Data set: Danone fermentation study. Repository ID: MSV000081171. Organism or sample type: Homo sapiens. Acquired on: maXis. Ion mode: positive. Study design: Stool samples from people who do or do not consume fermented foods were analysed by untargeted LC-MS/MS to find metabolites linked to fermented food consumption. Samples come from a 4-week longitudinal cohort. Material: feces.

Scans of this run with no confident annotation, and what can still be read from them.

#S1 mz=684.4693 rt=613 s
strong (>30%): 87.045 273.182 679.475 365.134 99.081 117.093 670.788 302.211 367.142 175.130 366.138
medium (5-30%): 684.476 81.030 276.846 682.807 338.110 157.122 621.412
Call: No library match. No formula scored well. Low-mass fragments fit 99.081 C6H11O+, 87.045 C4H7O2+.

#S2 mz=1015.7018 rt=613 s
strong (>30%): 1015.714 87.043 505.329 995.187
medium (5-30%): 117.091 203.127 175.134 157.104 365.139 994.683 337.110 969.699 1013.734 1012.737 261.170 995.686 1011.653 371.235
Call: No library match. No formula scored well. Losses from the precursor: CH2O2 to 969.699. Low-mass fragments fit 87.043 C4H7O2+.

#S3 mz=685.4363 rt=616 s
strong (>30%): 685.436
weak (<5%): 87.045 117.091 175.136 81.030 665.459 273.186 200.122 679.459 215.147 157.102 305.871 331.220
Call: Best ion formula, uncertain: C42H63NaO4P+. This ion alone may not settle the call.

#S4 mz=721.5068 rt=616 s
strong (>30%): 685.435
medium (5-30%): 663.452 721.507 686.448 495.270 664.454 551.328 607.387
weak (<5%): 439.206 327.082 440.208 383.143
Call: Best ion formula, uncertain: C44H70N2O4P+. This ion alone may not settle the call. Much of the strong signal is not assigned to this ion.

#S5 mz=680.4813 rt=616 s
strong (>30%): 663.455 [C42H64O4P+ (loss of NH3)] 365.137 607.391 [C38H56O4P+ (loss of C4H11N)] 439.204 [C26H32O4P+] 664.461 495.266 [C30H40O4P+] 551.326 [C34H48O4P+] 337.102 327.078 [C18H16O4P+] 383.139 [C22H24O4P+]
medium (5-30%): 677.408 608.395 552.331 496.268 366.139 665.467 200.122 87.043
Call: [M+NH4]+ of C42H63O4P, probably Tris(2,4-di-tert-butylphenyl)phosphate, CC(C)(C)c1ccc(OP(=O)(Oc2ccc(C(C)(C)C)cc2C(C)(C)C)Oc2ccc(C(C)(C)C)cc2C(C)(C)C)c(C(C)(C)C)c1. Likely class: Organic phosphoric acids and derivatives. (p = 0.79).
Possible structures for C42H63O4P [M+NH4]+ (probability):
- Tris(2,4-di-tert-butylphenyl)phosphate, CC(C)(C)c1ccc(OP(=O)(Oc2ccc(C(C)(C)C)cc2C(C)(C)C)Oc2ccc(C(C)(C)C)cc2C(C)(C)C)c(C(C)(C)C)c1, p=0.79
- none of these, p=0.21

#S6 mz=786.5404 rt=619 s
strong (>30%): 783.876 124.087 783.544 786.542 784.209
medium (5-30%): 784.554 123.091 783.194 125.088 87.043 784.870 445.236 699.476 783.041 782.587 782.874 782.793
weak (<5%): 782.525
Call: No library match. No formula scored well. Low-mass fragments fit 123.091 C7H11N2+, 87.043 C4H7O2+.

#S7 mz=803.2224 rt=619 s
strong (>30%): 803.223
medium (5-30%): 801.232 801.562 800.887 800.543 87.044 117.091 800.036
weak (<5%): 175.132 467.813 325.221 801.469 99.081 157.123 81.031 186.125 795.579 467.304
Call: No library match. No formula scored well. Low-mass fragments fit 157.123 C9H17O2+, 117.091 C6H13O2+, 99.081 C6H11O+, 87.044 C4H7O2+.

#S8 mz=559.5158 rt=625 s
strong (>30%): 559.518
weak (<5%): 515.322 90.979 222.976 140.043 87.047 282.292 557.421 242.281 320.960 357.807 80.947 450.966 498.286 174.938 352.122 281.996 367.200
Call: Ion formula C34H68N2NaO2+; adduct and structure open. This ion alone may not settle the call.

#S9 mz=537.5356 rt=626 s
strong (>30%): 282.279 [C18H36NO+] 537.537 [C34H69N2O2+ precursor]
medium (5-30%): 283.286 299.305 [C18H39N2O+] 281.296 [C18H37N2+]
weak (<5%): 300.306
Call: [M+H]+ of C34H68N2O2; a weak lead is N-[2-(hexadecanoylamino)ethyl]hexadecanamide, CCCCCCCCCCCCCCCC(=O)NCCNC(=O)CCCCCCCCCCCCCCC or something close to it. Likely class: Fatty Acyls. (p = 0.66).
Possible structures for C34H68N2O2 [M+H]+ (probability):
- N-[2-(hexadecanoylamino)ethyl]hexadecanamide, CCCCCCCCCCCCCCCC(=O)NCCNC(=O)CCCCCCCCCCCCCCC, p=0.66
- none of these, p=0.34

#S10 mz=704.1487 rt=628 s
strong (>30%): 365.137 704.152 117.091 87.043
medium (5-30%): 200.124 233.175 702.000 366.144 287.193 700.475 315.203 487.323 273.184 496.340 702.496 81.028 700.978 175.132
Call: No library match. No formula scored well. Low-mass fragments fit 117.091 C6H13O2+, 87.043 C4H7O2+.

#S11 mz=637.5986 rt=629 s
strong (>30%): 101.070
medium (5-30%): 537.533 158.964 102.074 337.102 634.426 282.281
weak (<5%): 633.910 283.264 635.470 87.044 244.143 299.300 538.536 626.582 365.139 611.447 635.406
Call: Likely inorganic or metal-containing ion. A better scan would help confirm this. (p = 0.78)

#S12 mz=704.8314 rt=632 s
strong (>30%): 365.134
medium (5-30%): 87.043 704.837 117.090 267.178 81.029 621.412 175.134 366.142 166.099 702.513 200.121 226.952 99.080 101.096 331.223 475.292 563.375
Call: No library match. No formula scored well. Low-mass fragments fit 101.096 C6H13O+, 87.043 C4H7O2+.

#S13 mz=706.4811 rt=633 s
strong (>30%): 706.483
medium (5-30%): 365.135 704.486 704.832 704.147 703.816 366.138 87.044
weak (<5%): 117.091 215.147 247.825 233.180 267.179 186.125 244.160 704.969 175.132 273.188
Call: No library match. No formula scored well. Low-mass fragments fit 117.091 C6H13O2+, 87.044 C4H7O2+.

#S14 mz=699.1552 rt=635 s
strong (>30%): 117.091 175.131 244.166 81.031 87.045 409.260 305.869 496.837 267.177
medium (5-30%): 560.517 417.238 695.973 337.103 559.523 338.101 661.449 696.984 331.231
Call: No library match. No formula scored well. Low-mass fragments fit 117.091 C6H13O2+, 87.045 C4H7O2+.

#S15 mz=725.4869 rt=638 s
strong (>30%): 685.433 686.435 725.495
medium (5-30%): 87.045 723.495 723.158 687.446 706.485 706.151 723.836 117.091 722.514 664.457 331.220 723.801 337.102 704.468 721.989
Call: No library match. No formula scored well. Low-mass fragments fit 117.091 C6H13O2+, 87.045 C4H7O2+.

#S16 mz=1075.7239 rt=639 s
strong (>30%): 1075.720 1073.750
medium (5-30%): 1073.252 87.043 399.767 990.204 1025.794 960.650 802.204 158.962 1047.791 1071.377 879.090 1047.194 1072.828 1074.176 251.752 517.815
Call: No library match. No formula scored well. Low-mass fragments fit 87.043 C4H7O2+.

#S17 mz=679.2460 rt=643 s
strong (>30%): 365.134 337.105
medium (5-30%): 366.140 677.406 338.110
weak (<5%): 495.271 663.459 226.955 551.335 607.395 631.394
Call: Best ion formula, uncertain: C35H35N8O5S+. A better scan would help confirm this. (p = 0.69).
Possible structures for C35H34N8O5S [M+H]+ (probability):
- [C-]#[N+]C(=Cc1cc2c(s1)-c1ccc(N(C)CCOC(=O)NCc3ccc(COc4nc(N)nc5nc[nH]c45)cc3)cc1C2(C)C)C(=O)OC, p=0.13
- COC(=O)C(C#N)=Cc1cc2c(s1)-c1ccc(N(C)CCOC(=O)NCc3ccc(COc4nc(N)nc5nc[nH]c45)cc3)cc1C2(C)C, p=0.06
- none of these, p=0.81

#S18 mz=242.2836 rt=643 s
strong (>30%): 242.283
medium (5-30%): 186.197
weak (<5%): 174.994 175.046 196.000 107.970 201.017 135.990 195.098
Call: Best ion formula, uncertain: C16H36N+.

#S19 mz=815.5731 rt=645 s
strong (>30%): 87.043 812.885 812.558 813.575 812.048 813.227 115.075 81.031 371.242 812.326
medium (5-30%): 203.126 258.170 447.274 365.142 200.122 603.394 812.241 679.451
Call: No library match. No formula scored well. Low-mass fragments fit 115.075 C6H11O2+, 87.043 C4H7O2+.

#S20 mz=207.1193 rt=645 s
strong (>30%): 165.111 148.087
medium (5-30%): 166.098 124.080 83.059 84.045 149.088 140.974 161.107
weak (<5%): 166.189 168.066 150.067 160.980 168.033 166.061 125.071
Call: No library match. No formula scored well.

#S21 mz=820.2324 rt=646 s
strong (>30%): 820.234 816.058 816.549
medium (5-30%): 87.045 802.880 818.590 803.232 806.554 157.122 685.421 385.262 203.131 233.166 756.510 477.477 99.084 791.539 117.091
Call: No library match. No formula scored well. Low-mass fragments fit 117.091 C6H13O2+, 87.045 C4H7O2+.

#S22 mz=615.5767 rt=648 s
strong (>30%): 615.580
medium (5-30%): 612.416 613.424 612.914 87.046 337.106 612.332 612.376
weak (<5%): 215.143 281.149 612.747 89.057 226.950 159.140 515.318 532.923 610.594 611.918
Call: Best ion formula, uncertain: C38H76N2NaO2+. This ion alone may not settle the call.

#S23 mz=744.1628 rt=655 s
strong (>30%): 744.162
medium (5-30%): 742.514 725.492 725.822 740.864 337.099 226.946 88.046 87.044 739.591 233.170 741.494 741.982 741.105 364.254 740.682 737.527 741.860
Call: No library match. No formula scored well. Low-mass fragments fit 87.044 C4H7O2+.

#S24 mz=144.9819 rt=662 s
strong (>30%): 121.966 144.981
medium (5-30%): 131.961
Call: Likely inorganic or metal-containing ion. (p = 0.80)

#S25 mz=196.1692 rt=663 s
strong (>30%): 196.169 [C12H22NO+ precursor]
medium (5-30%): 155.143 [C10H19O+ (loss of C2H3N)] 99.079 154.159 [C10H20N+ (loss of C2H2O)]
weak (<5%): 85.065 [C5H9O+] 83.087 95.089 111.116 [C8H15+ (loss of C4H7NO)] 137.132 [C10H17+ (loss of C2H5NO)] 97.100 [C7H13+ (loss of C5H9NO)] 172.973 177.135 138.125 84.089 114.091 [C6H12NO+ (loss of C6H10)] 126.974 190.921 156.148
Call: Ion formula C12H22NO+; adduct and structure open. A better scan would help confirm this. (p = 0.96)
